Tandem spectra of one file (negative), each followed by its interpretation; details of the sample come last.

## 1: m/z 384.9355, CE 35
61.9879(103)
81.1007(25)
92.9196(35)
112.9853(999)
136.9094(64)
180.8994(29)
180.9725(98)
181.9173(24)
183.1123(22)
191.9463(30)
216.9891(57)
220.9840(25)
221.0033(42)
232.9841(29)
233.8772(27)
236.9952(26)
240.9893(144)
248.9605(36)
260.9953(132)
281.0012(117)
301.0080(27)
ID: Reads as salt cluster ion (C6O6F9Na2-). (p = 0.96) The spectrum may be mixed. tR 8.9 min.

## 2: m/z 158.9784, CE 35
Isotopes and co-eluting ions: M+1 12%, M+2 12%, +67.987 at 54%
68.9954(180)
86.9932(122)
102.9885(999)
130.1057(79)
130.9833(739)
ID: Reads as magnesium adduct ion (MgC3H3O6-). This scan alone may not settle the call. (p = 0.84). tR 8.9 min.

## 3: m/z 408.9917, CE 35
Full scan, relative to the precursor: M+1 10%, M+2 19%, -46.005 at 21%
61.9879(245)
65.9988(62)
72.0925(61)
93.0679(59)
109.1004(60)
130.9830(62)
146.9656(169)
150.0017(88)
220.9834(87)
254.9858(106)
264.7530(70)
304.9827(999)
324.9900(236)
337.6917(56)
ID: Likely inorganic or metal-containing ion. (p = 0.80). tR 8.9 min.

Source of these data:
Organism or sample type: Vibrio cholerae
Instrument: Thermo Fusion Orbitrap
This injection: strain: N16961 background; method: rp neg; material: bacterial cells; factor: mutanat; sample source: Bacterial origin
Dataset: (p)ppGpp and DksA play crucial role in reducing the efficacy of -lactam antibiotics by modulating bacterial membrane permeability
